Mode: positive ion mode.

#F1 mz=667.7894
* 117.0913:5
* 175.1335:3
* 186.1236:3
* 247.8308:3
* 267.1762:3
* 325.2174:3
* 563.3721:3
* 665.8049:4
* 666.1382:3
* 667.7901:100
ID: Likely inorganic or metal-containing ion. This scan alone may not settle the call. (p = 0.78). tR 597 s.

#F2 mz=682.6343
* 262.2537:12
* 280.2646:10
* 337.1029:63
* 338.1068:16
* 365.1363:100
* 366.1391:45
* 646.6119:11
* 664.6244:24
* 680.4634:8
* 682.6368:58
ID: Composition C42H84NO5+; not identified further. tR 580 s.

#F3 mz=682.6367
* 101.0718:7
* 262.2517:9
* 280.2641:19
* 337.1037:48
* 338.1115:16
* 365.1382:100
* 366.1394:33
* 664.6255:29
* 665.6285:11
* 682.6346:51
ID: Composition C42H84NO5+; not identified further. tR 582 s.

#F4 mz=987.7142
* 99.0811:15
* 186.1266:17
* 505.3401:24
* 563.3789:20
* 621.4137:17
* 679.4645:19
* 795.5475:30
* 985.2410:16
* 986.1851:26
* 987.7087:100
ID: Not annotated. tR 596 s.

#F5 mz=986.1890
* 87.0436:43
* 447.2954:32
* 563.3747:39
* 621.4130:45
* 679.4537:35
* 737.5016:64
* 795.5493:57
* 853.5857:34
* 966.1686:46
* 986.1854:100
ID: Fragments with one fitting formula: 87.0436 C4H7O2+. tR 599 s.

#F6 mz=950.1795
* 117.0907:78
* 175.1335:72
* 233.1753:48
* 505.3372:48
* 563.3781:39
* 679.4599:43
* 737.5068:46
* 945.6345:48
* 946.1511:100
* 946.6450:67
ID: Fragments with one fitting formula: 117.0907 C6H13O2+. tR 584 s.

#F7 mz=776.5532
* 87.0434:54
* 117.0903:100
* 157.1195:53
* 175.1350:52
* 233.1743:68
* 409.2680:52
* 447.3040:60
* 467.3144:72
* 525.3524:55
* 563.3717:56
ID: Not annotated. tR 587 s.

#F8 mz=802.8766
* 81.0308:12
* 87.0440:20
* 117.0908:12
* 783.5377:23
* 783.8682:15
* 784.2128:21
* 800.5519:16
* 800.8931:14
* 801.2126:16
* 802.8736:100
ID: Fragments with one fitting formula: 117.0908 C6H13O2+, 87.0440 C4H7O2+. tR 602 s.

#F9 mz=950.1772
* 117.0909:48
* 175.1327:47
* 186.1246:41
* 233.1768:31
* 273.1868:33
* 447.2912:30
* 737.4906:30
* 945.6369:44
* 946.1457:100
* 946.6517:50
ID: Fragments with one fitting formula: 117.0909 C6H13O2+. tR 583 s.

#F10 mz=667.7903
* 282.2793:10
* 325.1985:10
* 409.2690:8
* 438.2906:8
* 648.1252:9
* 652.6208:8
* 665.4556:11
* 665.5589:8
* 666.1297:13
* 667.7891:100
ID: Likely inorganic or metal-containing ion. This scan alone may not settle the call. (p = 0.76). tR 592 s.

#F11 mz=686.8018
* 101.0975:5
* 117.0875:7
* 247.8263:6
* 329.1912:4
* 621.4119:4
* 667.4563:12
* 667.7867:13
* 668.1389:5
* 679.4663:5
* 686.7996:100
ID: Not annotated. tR 607 s.

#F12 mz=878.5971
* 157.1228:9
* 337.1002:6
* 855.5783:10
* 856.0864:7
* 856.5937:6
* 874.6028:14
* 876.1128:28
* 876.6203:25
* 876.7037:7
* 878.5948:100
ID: Fragments with one fitting formula: 157.1228 C9H17O2+. tR 598 s.

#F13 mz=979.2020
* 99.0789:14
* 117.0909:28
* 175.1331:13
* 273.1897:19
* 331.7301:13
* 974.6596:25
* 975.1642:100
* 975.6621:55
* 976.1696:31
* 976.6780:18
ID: Fragments with one fitting formula: 117.0909 C6H13O2+. tR 596 s.

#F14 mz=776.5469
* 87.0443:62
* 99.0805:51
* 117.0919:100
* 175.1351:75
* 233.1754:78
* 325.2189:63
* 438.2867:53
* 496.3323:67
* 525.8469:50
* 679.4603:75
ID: Fragments with one fitting formula: 99.0805 C6H11O+, 87.0443 C4H7O2+. tR 586 s.

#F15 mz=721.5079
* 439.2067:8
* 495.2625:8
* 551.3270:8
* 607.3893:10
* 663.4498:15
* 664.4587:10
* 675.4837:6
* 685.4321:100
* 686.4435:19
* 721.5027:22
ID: Ion formula probably C44H70N2O4P+. Another ion of the same compound would help confirm this. Some main peaks are unassigned, so the spectrum may be mixed. tR 614 s.

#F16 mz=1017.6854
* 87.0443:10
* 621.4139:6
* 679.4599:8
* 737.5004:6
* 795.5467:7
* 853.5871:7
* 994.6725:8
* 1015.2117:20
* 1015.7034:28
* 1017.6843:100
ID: Fragments with one fitting formula: 87.0443 C4H7O2+. tR 612 s.

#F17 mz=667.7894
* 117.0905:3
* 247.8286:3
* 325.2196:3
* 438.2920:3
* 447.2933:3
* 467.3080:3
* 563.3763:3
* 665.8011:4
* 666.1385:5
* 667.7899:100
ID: Likely inorganic or metal-containing ion. This scan alone may not settle the call. (p = 0.78). tR 599 s.

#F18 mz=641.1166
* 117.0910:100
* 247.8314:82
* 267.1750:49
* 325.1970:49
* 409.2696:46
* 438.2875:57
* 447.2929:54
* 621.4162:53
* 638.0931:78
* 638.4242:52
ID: Ion formula probably C30H25O16+. This scan alone may not settle the call. Some main peaks are unassigned, so the spectrum may be mixed. tR 582 s.

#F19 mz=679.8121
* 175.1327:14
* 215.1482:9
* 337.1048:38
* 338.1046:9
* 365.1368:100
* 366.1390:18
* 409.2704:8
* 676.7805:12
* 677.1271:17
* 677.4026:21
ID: No annotation. tR 612 s.

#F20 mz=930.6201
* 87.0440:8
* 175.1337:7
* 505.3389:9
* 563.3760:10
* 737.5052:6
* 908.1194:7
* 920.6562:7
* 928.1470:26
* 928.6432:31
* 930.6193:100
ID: Fragments with one fitting formula: 87.0440 C4H7O2+. tR 578 s.

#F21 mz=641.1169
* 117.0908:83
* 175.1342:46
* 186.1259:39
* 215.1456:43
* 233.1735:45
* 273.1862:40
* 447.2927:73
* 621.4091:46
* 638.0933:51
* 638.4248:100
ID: Ion formula probably C30H25O16+. This scan alone may not settle the call. Some main peaks are unassigned, so the spectrum may be mixed. tR 583 s.

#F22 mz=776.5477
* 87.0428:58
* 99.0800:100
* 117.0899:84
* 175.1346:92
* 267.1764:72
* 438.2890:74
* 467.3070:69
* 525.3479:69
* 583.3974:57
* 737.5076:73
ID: Fragments with one fitting formula: 99.0800 C6H11O+. tR 588 s.

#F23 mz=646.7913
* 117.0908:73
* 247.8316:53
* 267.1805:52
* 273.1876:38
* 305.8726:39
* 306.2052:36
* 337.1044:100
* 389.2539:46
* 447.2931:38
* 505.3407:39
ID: Fragments with one fitting formula: 117.0908 C6H13O2+. tR 584 s.

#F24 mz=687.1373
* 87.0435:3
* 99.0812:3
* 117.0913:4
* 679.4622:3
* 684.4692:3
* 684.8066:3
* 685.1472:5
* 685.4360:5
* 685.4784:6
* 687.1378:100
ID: Fragments with one fitting formula: 117.0913 C6H13O2+, 87.0435 C4H7O2+. tR 612 s.

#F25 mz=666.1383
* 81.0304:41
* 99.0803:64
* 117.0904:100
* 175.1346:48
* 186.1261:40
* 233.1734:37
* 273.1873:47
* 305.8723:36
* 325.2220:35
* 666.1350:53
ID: Likely inorganic or metal-containing ion. This scan alone may not settle the call. (p = 0.73). tR 594 s.

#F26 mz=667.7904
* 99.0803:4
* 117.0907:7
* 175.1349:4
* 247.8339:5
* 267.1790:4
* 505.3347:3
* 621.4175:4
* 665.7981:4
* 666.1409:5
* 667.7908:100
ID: Likely inorganic or metal-containing ion. This scan alone may not settle the call. (p = 0.78). tR 596 s.

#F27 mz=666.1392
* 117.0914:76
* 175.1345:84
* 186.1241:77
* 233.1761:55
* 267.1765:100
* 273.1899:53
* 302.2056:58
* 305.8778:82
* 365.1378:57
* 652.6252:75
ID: Likely inorganic or metal-containing ion. This scan alone may not settle the call. (p = 0.70). tR 594 s.

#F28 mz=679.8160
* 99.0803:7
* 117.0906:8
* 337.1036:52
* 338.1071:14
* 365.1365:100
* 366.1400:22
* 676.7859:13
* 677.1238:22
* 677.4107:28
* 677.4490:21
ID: Fragments with one fitting formula: 117.0906 C6H13O2+, 99.0803 C6H11O+. tR 610 s.

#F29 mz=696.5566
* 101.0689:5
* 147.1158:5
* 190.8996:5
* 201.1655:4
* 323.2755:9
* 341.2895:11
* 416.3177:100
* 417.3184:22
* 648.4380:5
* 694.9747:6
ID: Ion formula probably C44H74NO5+. This scan alone may not settle the call. tR 587 s.

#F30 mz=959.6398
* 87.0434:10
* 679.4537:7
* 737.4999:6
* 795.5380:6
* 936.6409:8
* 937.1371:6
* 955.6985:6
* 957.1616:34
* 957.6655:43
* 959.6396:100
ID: Fragments with one fitting formula: 87.0434 C4H7O2+. tR 592 s.

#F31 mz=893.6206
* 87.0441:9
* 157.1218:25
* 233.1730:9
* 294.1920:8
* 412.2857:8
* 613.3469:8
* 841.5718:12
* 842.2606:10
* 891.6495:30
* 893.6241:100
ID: Fragments with one fitting formula: 87.0441 C4H7O2+. tR 603 s.

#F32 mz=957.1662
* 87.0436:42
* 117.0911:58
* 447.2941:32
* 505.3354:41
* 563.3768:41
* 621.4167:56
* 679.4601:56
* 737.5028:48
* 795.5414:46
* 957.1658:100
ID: Fragments with one fitting formula: 117.0911 C6H13O2+, 87.0436 C4H7O2+. tR 588 s.

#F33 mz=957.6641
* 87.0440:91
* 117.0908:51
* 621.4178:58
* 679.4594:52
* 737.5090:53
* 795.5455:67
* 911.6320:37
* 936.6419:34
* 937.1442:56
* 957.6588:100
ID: Fragments with one fitting formula: 117.0908 C6H13O2+, 87.0440 C4H7O2+. tR 590 s.

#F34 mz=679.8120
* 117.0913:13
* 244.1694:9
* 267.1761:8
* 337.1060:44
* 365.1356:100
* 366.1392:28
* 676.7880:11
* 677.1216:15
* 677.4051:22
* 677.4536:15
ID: Fragments with one fitting formula: 117.0913 C6H13O2+. tR 611 s.

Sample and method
Source: Homo sapiens
Acquired on: maXis
Material: feces
Project: Danone fermentation study
Tags: fecal, fermentation, fermented foods
MassIVE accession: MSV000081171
